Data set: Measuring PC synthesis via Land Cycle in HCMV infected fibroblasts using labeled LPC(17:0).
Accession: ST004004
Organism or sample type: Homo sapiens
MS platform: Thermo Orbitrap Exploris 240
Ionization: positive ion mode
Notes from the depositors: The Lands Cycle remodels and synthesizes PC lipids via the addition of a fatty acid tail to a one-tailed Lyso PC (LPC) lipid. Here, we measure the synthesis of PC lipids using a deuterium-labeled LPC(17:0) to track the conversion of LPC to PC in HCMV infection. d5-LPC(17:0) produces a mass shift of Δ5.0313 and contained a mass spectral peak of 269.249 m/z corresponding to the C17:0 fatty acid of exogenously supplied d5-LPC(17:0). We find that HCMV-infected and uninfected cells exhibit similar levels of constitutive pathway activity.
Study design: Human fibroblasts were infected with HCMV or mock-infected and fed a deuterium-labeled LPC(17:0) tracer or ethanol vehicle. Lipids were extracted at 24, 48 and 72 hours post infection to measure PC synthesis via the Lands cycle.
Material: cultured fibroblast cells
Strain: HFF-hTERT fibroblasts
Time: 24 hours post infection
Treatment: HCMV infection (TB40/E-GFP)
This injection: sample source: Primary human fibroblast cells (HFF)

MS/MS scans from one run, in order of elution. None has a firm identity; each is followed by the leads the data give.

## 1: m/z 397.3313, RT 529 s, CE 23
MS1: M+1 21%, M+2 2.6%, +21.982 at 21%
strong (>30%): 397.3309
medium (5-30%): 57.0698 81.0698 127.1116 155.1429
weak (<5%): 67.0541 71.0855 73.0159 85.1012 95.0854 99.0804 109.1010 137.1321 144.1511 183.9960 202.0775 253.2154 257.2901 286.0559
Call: Composition C24H45O4+; not identified further. Likely class: Fatty Acyls. (p = 0.99).
Assigned peaks: 397.3309 = precursor; 253.2154 = C16H29O2+ loss of C8H16O2; 155.1429 = C10H19O+; 137.1321 = C10H17+; 127.1116 = C8H15O+; 109.1010 = C8H13+; 99.0804 = C6H11O+; 95.0854 = C7H11+; 85.1012 = C6H13+; 81.0698 = C6H9+; 71.0855 = C5H11+; 67.0541 = C5H7+; 57.0698 = C4H9+
Candidates for C24H46O5 [M+H-H2O]+, with the chance of each: 18% [2-(hydroxymethyl)-2-(octanoyloxymethyl)butyl] decanoate, CCCCCCCCCC(=O)OCC(CC)(CO)COC(=O)CCCCCCC; 82% something else

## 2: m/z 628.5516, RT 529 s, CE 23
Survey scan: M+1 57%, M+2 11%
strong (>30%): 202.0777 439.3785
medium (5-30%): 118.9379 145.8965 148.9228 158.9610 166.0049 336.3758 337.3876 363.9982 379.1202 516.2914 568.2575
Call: Tentative composition C37H74NO6+.

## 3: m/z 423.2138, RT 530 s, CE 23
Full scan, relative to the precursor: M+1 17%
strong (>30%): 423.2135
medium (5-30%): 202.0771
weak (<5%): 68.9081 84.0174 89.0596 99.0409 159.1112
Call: No confident match or formula.

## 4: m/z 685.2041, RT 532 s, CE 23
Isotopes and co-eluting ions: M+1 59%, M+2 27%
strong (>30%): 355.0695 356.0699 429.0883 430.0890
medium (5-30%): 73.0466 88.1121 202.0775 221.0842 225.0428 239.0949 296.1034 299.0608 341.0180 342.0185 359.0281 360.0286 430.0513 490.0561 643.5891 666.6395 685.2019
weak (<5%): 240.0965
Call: Reads as siloxane background ion. (p = 0.95)

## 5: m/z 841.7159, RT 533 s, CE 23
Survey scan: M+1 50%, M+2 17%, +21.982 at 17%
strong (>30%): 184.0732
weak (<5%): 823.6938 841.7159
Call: A weak lead: SM 44:2;O2, C49H97N2O6P, [M+H]+. (p = 0.59).
Assigned peaks: 841.7159 = precursor; 184.0732 = C5H15NO4P+

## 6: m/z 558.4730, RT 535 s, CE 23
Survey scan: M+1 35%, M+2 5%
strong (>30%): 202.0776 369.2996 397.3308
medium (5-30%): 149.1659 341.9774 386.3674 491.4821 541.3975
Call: Ion C32H64NO6+, likely [M+NH4]+ of C32H60O6; structure open. (p = 0.97).
Assigned peaks: 397.3308 = C24H45O4+ loss of C8H19NO2; 369.2996 = C22H41O4+ loss of C10H23NO2
Candidates for C32H60O6 [M+NH4]+, with the chance of each: 8% 2,2-bis(octanoyloxymethyl)butyl decanoate, CCCCCCCCCC(=O)OCC(CC)(COC(=O)CCCCCCC)COC(=O)CCCCCCC; 92% something else

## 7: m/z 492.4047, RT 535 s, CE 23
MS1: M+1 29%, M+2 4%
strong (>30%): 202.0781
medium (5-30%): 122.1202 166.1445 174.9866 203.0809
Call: Tentative composition C30H54NO4+. This scan alone may not settle the call.

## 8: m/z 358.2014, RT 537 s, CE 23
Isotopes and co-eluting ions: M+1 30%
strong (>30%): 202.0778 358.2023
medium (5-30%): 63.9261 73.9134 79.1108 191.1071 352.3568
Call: Tentative composition C21H28NO4+. This scan alone may not settle the call.

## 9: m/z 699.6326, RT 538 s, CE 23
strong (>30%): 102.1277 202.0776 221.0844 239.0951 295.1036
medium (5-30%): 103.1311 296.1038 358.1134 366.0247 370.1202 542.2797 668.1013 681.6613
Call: Tentative composition C42H84NO6+. The selected precursor is its M+1 isotope peak. The spectrum may be mixed.

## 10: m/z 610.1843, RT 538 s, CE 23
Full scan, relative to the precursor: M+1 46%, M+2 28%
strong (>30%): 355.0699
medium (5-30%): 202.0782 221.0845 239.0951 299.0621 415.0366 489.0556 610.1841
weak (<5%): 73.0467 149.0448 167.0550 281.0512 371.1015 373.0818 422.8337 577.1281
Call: Reads as siloxane background ion. (p = 0.95)

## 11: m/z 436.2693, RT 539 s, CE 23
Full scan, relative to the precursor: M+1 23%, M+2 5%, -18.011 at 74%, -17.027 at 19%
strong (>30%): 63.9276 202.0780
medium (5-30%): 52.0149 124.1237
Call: Tentative composition C24H38NO6+. (p = 0.83).
Candidates for C24H34O6 [M+NH4]+, with the chance of each: 14% COCC(Cc1ccc(OC)c(OC)c1)C(COC)Cc1ccc(OC)c(OC)c1; 86% something else

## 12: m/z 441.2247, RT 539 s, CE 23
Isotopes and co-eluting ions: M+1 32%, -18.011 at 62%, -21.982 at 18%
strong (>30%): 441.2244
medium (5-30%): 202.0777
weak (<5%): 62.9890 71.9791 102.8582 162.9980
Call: Tentative composition C24H34NaO6+. This ion alone may not settle the call. (p = 0.82)

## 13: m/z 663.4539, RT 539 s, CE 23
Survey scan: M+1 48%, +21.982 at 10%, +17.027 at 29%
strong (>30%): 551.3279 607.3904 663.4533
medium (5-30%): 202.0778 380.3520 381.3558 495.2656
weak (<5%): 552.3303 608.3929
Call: [M+H]+ of C42H63O4P, probably Tris(2,4-di-tert-butylphenyl)phosphate, CC(C)(C)c1ccc(OP(=O)(Oc2ccc(C(C)(C)C)cc2C(C)(C)C)Oc2ccc(C(C)(C)C)cc2C(C)(C)C)c(C(C)(C)C)c1. Likely class: Organic phosphoric acids and derivatives. (p = 0.78).
Assigned peaks: 663.4533 = precursor; 607.3904 = C38H56O4P+ loss of C4H8; 551.3279 = C34H48O4P+ loss of C8H16; 495.2656 = C30H40O4P+ loss of C12H24
Candidates for C42H63O4P [M+H]+, with the chance of each: 78% Tris(2,4-di-tert-butylphenyl)phosphate, CC(C)(C)c1ccc(OP(=O)(Oc2ccc(C(C)(C)C)cc2C(C)(C)C)Oc2ccc(C(C)(C)C)cc2C(C)(C)C)c(C(C)(C)C)c1; 22% something else

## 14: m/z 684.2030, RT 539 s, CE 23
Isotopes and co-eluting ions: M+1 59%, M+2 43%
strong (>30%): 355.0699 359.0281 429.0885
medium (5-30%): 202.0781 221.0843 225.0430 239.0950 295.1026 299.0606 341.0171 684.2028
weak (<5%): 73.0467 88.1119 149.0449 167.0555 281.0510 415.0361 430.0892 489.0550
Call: Reads as siloxane background ion. (p = 0.95)

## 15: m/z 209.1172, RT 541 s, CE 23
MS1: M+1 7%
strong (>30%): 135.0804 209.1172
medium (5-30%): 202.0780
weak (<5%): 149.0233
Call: Ion C12H17O3+, likely [M+H]+ of C12H16O3; structure open. (p = 0.80).
Assigned peaks: 209.1172 = precursor; 135.0804 = C9H11O+ loss of C3H6O2

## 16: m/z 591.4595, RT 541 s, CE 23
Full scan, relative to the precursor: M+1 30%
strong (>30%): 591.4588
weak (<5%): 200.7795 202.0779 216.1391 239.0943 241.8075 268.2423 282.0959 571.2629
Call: Tentative composition C34H64NaO6+. This scan alone may not settle the call.

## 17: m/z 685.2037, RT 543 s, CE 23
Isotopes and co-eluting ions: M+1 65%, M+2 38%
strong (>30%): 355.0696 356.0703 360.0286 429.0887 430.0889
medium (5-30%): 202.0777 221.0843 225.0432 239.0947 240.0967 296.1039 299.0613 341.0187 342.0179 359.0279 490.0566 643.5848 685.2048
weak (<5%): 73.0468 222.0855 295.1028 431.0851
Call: Reads as siloxane background ion. (p = 0.95)

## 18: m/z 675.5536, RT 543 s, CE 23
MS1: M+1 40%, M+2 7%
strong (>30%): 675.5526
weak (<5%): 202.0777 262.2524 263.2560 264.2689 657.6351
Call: Composition C40H76NaO6+; not identified further. This ion alone may not settle the call.

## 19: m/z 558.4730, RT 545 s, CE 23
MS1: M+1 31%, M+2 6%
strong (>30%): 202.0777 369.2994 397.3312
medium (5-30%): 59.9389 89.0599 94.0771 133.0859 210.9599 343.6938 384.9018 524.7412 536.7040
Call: Ion C32H64NO6+, likely [M+NH4]+ of C32H60O6; structure open. (p = 0.95).
Assigned peaks: 397.3312 = C24H45O4+ loss of C8H19NO2; 369.2994 = C22H41O4+ loss of C10H23NO2
Candidates for C32H60O6 [M+NH4]+, with the chance of each: 8% 2,2-bis(octanoyloxymethyl)butyl decanoate, CCCCCCCCCC(=O)OCC(CC)(COC(=O)CCCCCCC)COC(=O)CCCCCCC; 92% something else

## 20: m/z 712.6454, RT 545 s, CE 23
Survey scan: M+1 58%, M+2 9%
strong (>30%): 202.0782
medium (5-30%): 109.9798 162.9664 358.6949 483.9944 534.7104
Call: Tentative composition C43H86NO6+. This scan alone may not settle the call.

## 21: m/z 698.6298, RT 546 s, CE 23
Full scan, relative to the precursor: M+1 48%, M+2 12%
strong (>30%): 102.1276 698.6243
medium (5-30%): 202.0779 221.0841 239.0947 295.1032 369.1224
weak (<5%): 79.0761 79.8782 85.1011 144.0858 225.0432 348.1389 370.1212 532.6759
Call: Not annotated.

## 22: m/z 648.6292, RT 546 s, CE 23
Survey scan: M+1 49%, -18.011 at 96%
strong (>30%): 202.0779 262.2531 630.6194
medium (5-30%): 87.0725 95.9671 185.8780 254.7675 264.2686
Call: Composition C42H82NO3+; not identified further.
